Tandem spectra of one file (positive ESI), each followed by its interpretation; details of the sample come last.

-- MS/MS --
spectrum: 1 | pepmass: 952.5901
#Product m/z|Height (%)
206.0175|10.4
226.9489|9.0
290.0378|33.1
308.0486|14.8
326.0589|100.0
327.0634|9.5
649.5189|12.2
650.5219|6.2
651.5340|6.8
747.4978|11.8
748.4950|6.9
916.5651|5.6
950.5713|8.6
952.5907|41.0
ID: The ion is C49H88NNaO13P+. RT = 13.2 min

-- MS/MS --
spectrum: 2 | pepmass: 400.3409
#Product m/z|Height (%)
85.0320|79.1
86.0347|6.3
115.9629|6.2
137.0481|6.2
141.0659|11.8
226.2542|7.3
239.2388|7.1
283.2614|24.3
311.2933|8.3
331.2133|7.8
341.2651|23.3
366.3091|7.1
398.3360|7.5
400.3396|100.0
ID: The ion is C23H46NO4+. RT = 7.6 min

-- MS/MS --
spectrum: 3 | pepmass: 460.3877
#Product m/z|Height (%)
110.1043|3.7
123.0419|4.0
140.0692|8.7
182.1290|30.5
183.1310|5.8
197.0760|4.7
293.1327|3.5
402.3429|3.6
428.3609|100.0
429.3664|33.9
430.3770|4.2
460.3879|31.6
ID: Neutral losses: CH4O to 428.3609. Tentative formulas, best first: C28H50N3O2+, score 0.48. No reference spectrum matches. RT = 9.2 min

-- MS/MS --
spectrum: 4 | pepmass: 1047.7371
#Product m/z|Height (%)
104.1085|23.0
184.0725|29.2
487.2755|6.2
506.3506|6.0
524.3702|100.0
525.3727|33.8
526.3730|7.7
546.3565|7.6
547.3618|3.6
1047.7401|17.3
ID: The ion is C52H109N2O14P2+. Some main peaks are unassigned, so the spectrum may be mixed. RT = 7.8 min

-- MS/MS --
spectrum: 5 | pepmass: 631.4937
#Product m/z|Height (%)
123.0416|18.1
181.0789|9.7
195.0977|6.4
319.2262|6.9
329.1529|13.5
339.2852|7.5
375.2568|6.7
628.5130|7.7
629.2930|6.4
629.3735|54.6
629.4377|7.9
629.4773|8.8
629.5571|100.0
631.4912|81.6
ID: Ion formula probably C37H68NaO6+. This scan alone may not settle the call. RT = 11.3 min

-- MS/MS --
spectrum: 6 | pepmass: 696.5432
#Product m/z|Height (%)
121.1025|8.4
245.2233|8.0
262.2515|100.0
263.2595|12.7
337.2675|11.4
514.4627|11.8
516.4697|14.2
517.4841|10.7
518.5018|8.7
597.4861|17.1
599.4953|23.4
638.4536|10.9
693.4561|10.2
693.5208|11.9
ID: Ion C40H74NO8+, likely [M+H]+ of C40H73NO8; structure open. Likely class: Sphingolipids. Estimated probability 0.81. RT = 10.0 min.
Peaks: 121.1025 C9H13+ | 245.2233 C18H29+ | 262.2515 C18H32N+ | 514.4627 C34H60NO2+ | 517.4841 C31H65O5+ | 597.4861 C39H65O4+ (loss of CH9NO4) | 599.4953 C39H67O4+ (loss of CH7NO4)

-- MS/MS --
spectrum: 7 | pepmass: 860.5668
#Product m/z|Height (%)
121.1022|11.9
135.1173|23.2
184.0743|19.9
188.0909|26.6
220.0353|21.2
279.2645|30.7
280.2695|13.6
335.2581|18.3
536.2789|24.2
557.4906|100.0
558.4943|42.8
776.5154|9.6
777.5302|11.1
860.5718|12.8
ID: Ion formula probably C45H83NO12P+. Estimated probability 0.66. RT = 10.5 min.
Peaks: 121.1022 C9H13+ | 135.1173 C10H15+ | 188.0909 C8H14NO4+ | 220.0353 C7H11NO5P+ | 279.2645 C19H35O+ | 335.2581 C21H35O3+ | 536.2789 C21H47NO12P+ | 557.4906 C37H65O3+ | 776.5154 C44H75NO8P+ (loss of CH8O4) | 777.5302 C41H78O11P+ (loss of C4H5NO) | 860.5718 precursor
Candidates for C45H82NO12P [M+H]+, with the chance of each: CCC=CCC=CCC=CCCCCCCCC(=O)OC(COC=CCCCCCCCCCCCCCC)COP(=O)(O)OCCNCC1(O)OCC(O)C(O)C1O (in silico): 20% | other: 80%

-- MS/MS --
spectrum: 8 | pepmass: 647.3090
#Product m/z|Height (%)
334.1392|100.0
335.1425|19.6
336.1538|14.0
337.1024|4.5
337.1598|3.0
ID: Ion formula probably C31H52O12P+. This ion alone may not settle the call. Estimated probability 0.52. RT = 6.7 min

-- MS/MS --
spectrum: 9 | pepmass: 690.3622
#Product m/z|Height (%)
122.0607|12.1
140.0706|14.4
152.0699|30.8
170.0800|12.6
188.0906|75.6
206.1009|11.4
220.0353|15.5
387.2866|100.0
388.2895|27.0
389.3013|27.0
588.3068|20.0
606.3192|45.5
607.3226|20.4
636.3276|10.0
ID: Neutral losses: 3 H2O to 636.3276. Tentative formulas, best first: C37H56NO9S+, score 0.22. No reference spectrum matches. RT = 7.0 min

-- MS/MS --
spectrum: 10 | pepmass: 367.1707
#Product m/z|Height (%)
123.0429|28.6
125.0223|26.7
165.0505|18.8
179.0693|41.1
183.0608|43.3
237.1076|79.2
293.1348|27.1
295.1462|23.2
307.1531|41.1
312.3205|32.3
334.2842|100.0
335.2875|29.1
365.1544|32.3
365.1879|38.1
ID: Ion formula probably C17H28NaO7+. This scan alone may not settle the call. Estimated probability 0.66. RT = 10.6 min.
Peaks: 165.0505 C7H10NaO3+ | 183.0608 C7H12NaO4+ | 237.1076 C11H18NaO4+

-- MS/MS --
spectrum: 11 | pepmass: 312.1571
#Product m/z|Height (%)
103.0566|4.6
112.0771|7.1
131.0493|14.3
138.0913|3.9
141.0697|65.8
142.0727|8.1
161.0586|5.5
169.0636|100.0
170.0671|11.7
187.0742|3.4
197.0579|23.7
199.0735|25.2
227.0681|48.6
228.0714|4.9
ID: The ion is C19H22NO3+. Likely class: Benzodioxoles. This scan alone may not settle the call. Estimated probability 0.93. RT = 6.7 min.
Peaks: 112.0771 C6H10NO+ | 131.0493 C9H7O+ | 141.0697 C11H9+ | 161.0586 C10H9O2+ | 169.0636 C12H9O+ | 197.0579 C13H9O2+ | 199.0735 C13H11O2+ | 227.0681 C14H11O3+ (loss of C5H11N)

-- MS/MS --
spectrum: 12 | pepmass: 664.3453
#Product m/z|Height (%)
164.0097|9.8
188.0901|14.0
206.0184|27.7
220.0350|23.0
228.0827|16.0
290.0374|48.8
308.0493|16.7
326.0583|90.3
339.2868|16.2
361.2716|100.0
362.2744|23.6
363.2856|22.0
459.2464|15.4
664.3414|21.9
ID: Tentative formulas, best first: C31H55NO12P+, score 0.11. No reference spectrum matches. RT = 13.2 min

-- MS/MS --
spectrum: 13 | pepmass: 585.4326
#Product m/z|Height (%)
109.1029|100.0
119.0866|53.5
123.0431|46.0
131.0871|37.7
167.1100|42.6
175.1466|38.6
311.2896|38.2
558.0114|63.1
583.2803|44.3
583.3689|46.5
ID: Ion formula probably C33H61O8+. Estimated probability 0.59. RT = 9.3 min.
Peaks: 109.1029 C8H13+ | 119.0866 C9H11+ | 123.0431 C7H7O2+ | 131.0871 C10H11+ | 175.1466 C13H19+
Candidates for C33H60O8 [M+H]+, with the chance of each: PM-Toxin A, CCCCCC(O)CC(=O)CCCCCC(O)CC(=O)CCCCCC(O)CC(=O)CCCCCC(O)CC(C)=O: 42% | other: 58%

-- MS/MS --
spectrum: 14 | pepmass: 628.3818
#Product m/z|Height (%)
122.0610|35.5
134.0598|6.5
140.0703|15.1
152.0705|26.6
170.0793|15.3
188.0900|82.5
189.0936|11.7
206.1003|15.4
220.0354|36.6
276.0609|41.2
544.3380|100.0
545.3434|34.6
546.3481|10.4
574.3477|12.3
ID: Neutral losses: 3 H2O to 574.3477. Tentative formulas, best first: C36H54NO8+, score 0.13. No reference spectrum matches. RT = 7.6 min

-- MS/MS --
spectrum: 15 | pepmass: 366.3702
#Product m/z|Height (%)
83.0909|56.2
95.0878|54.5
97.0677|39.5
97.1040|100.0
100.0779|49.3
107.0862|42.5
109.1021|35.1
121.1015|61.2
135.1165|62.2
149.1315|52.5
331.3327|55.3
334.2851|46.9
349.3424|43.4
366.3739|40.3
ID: Ion formula probably C24H48NO+. This scan alone may not settle the call. Some main peaks are unassigned, so the spectrum may be mixed. RT = 10.5 min

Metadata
Source given for the study: food metagenome
Mass spectrometer: maXis
Preparation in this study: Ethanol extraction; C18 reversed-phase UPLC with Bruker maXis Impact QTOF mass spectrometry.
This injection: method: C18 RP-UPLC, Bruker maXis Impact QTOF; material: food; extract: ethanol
Project: ONR - Human Diet - QTOF
Repository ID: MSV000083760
